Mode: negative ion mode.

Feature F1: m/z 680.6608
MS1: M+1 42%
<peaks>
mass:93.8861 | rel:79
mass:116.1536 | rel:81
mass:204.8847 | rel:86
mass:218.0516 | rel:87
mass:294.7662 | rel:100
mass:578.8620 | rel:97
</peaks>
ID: Likely inorganic or metal-containing ion. Estimated probability 0.65. RT 27.0 min. Collision energy 30.

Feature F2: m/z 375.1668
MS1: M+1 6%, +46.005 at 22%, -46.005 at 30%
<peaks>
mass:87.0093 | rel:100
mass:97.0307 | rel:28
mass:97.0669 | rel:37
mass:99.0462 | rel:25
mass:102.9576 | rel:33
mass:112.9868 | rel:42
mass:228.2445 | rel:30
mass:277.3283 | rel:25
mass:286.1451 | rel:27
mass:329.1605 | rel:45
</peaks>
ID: Best ion formula, uncertain: C17H27O9-. RT 26.1 min. Collision energy 30.

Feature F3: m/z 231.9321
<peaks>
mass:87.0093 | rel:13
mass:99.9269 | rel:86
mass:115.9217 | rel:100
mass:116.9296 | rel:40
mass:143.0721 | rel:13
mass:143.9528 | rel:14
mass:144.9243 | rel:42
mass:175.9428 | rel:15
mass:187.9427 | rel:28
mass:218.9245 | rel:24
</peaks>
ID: Likely inorganic or metal-containing ion. Estimated probability 0.80. RT 26.9 min. Collision energy 30.

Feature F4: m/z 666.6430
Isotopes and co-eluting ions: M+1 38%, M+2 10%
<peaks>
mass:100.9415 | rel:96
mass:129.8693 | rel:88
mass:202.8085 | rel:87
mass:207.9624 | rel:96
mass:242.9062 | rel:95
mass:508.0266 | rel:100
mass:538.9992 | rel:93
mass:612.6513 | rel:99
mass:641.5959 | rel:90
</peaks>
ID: Likely inorganic or metal-containing ion. Estimated probability 0.65. RT 26.6 min. Collision energy 30.

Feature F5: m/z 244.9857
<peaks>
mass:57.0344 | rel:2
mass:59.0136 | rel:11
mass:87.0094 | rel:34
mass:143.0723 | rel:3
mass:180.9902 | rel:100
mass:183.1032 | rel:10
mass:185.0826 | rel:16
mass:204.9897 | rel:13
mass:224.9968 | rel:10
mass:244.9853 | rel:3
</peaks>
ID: Tentative formulas, best first: C8H6O7P-, score 0.55. If right, neutral C8H7O7P, [M-H]-. Assuming C8H6O7P-: fragments: 87.0094 C3H3O3-, 59.0136 C2H3O2-. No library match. The spectrum may be mixed. RT 26.1 min. Collision energy 30.

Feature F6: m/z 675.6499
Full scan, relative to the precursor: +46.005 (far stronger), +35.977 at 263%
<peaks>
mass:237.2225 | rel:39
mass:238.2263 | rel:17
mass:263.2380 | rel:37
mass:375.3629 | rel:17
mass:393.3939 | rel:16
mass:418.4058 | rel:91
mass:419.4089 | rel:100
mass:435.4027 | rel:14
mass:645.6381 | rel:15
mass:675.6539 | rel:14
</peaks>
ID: Best ion formula, uncertain: C44H84NO3-. What was isolated is the M+1 isotope of that ion. RT 26.3 min. Collision energy 30.

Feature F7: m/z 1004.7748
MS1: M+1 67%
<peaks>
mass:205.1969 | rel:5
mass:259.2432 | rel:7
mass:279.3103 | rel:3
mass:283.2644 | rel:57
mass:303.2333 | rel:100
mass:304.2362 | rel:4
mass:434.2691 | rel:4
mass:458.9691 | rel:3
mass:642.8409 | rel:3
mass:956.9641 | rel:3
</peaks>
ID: Ion C59H107NO9P-, likely [M-H]- of C59H108NO9P; structure open. Class: Glycerophospholipids. Estimated probability 0.95. RT 26.4 min. Collision energy 30.
Possible structures for C59H108NO9P [M-H]- (probability): CCC=CCC=CCC=CCC=CCCCCCCC(=O)OC(COC(=O)CCCCCCCCCCCCCCCCC)COP(=O)(O)OCCNC(=O)CCCCCCCCCCCCCCC, p=30% | CCC=CCC=CCC=CCC=CCCCCCCC(=O)OCC(COP(=O)(O)OCCNC(=O)CCCCCCCCCCCCCCC)OC(=O)CCCCCCCCCCCCCCCCC, p=10% | none of these, p=60%
Fragment ions: m/z 205.1969 C15H25- | m/z 259.2432 C19H31- | m/z 283.2644 C18H35O2- | m/z 303.2333 C20H31O2-

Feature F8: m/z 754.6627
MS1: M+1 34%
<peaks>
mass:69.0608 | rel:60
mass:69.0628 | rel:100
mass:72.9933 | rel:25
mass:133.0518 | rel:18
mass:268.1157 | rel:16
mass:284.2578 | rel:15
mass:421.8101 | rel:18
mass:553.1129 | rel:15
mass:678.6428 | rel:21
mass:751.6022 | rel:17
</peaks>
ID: Fragments with one fitting formula: 133.0518 C6H5N4-, 72.9933 C2HO3-. No formula scored well. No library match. RT 25.3 min. Collision energy 30.

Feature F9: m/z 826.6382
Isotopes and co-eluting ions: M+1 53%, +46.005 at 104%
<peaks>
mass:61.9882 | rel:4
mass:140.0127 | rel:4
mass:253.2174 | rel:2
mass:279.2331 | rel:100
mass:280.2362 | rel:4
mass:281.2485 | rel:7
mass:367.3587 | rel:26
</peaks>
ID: Ion C47H89NO8P-, likely [M-H]- of C47H90NO8P; structure open. Class: Glycerophospholipids. Estimated probability 0.86. RT 25.7 min. Collision energy 30.
Fragment ions: m/z 140.0127 C2H7NO4P- | m/z 279.2331 C18H31O2- | m/z 281.2485 C18H33O2- | m/z 367.3587 C24H47O2-

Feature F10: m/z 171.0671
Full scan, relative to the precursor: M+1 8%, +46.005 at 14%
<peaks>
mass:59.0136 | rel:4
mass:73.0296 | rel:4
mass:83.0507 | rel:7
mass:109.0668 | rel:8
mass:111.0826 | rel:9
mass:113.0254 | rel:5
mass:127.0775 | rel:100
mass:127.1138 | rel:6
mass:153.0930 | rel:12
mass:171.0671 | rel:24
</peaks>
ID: Ion C8H11O4-, likely [M-H]- of C8H12O4; structure open. Estimated probability 0.78. RT 25.4 min. Collision energy 30.
Fragment ions: m/z 59.0136 C2H3O2- | m/z 73.0296 C3H5O2- | m/z 83.0507 C5H7O- | m/z 109.0668 C7H9O- | m/z 113.0254 C5H5O3- | m/z 127.0775 C7H11O2- | m/z 171.0671 C8H11O4- (precursor)

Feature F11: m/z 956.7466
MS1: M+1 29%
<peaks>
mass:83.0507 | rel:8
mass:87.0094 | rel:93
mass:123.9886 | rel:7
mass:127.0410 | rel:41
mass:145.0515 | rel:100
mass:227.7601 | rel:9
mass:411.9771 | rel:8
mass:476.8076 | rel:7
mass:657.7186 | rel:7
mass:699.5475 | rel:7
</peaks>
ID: Fragments with one fitting formula: 87.0094 C3H3O3-, 83.0507 C5H7O-. No formula scored well. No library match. RT 25.9 min. Collision energy 30.

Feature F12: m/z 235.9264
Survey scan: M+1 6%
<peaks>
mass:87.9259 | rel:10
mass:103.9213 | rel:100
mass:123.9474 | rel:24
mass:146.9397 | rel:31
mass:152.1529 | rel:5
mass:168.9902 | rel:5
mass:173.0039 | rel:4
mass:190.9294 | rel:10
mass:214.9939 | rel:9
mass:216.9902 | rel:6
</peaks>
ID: Likely inorganic or metal-containing ion. Estimated probability 0.80. RT 26.1 min. Collision energy 30.

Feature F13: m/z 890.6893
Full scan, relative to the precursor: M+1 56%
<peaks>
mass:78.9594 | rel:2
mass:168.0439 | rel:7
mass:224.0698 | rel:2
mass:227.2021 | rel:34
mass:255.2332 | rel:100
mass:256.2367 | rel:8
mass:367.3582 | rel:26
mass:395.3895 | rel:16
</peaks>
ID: Ion C49H97NO10P-, likely [M+HCOO]- of C48H96NO8P; structure open. Estimated probability 0.89. RT 26.4 min. Collision energy 30.
Fragment ions: m/z 168.0439 C4H11NO4P- | m/z 227.2021 C14H27O2- | m/z 255.2332 C16H31O2- | m/z 367.3582 C24H47O2- | m/z 395.3895 C26H51O2-

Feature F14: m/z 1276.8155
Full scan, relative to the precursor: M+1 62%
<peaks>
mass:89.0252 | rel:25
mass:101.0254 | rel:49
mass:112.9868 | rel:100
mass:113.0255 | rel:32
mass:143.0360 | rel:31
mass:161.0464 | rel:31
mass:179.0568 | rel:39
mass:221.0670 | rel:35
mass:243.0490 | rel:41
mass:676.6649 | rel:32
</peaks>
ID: Best ion formula, uncertain: C64H119NNaO22-. This ion alone may not settle the call. Estimated probability 0.68. RT 26.4 min. Collision energy 30.
Fragment ions: m/z 89.0252 C3H5O3- | m/z 101.0254 C4H5O3- | m/z 113.0255 C5H5O3- | m/z 143.0360 C6H7O4- | m/z 161.0464 C6H9O5- | m/z 179.0568 C6H11O6- | m/z 221.0670 C8H13O7- | m/z 243.0490 C8H12NaO7-

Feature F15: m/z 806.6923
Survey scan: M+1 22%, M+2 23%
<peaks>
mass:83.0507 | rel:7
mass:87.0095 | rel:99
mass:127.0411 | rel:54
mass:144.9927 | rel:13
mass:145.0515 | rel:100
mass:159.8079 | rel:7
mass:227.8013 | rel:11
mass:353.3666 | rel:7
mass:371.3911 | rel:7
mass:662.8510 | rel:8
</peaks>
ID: Fragments with one fitting formula: 87.0095 C3H3O3-, 83.0507 C5H7O-. No formula scored well. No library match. RT 25.7 min. Collision energy 30.

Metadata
Organism or sample type: Homo sapiens
Mass spectrometer: Thermo Q Exactive Orbitrap
Preparation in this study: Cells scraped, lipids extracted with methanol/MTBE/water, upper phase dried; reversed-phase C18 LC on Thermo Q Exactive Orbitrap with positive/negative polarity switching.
This injection: extract: methanol/MTBE/water lipid extraction (upper MTBE phase); material: pancreatic cancer cells; strain: MiaPaCa-2; chromatography: Reversed phase; Cadenza CD-C18 HPLC column (3.0 μm) 2.0 mm i.d. x 150 mm length (Imtakt, CD025)
Project: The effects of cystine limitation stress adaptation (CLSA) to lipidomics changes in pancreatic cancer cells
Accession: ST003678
